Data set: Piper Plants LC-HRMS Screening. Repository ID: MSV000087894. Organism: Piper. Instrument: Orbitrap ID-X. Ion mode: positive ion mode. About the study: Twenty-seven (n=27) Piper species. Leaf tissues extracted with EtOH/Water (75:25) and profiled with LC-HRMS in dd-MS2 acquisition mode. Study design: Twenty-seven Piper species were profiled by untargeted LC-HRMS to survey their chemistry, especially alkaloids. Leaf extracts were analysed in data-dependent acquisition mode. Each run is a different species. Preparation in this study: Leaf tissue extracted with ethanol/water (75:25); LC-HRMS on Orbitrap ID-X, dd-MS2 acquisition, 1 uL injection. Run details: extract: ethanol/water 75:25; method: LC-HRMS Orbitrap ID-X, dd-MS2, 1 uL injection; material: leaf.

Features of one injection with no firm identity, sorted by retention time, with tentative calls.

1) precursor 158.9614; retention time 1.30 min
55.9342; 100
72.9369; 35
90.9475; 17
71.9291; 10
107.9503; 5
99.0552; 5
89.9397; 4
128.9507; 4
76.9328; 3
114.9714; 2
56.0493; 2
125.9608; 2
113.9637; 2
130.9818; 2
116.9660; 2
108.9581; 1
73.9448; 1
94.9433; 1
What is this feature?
Likely inorganic or metal-containing ion. Estimated probability 0.80.

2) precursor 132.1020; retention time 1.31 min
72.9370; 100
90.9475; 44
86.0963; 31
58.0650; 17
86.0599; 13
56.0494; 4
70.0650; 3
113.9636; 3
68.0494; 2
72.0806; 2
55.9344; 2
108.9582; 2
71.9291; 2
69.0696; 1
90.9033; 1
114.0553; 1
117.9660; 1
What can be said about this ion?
C6H14NO2+; most likely C6H13NO2 as [M+H]+. No structure assigned. Some main peaks are unassigned, so the spectrum may be mixed.

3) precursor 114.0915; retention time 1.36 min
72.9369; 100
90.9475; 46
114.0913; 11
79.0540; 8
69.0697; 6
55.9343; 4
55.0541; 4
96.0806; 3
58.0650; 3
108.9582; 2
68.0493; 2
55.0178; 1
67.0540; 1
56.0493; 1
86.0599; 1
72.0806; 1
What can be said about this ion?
Tentative composition C6H12NO+. Some main peaks are unassigned, so the spectrum may be mixed.

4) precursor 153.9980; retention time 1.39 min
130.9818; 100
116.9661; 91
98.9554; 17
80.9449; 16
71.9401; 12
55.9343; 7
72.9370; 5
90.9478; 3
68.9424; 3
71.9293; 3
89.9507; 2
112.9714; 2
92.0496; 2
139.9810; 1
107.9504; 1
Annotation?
Likely inorganic or metal-containing ion. Estimated probability 0.80.

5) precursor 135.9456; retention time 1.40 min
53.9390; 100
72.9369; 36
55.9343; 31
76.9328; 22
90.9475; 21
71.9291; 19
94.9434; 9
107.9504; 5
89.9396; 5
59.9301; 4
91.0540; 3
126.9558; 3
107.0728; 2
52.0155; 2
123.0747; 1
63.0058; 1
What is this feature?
Likely inorganic or metal-containing ion. Estimated probability 0.80.

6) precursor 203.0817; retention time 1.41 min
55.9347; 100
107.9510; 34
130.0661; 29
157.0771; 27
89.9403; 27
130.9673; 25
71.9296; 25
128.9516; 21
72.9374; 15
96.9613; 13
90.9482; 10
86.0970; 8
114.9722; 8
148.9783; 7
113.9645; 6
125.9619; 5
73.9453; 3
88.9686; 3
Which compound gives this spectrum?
Composition C11H11N2O2+; not identified further. A better scan would help confirm this. Some main peaks are unassigned, so the spectrum may be mixed.

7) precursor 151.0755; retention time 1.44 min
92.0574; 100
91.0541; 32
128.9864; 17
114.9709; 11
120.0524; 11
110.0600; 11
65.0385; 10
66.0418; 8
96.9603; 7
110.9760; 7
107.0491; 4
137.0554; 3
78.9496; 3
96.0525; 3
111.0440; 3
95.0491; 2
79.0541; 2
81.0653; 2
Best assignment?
Composition C9H11O2+; not identified further. May be an in-source fragment. Some main peaks are unassigned, so the spectrum may be mixed.

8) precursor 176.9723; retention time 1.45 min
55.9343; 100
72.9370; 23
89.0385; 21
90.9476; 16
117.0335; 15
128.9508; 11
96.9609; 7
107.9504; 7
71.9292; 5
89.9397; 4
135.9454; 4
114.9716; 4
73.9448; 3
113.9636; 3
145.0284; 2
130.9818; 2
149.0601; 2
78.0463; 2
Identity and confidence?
Likely inorganic or metal-containing ion. Estimated probability 0.80.
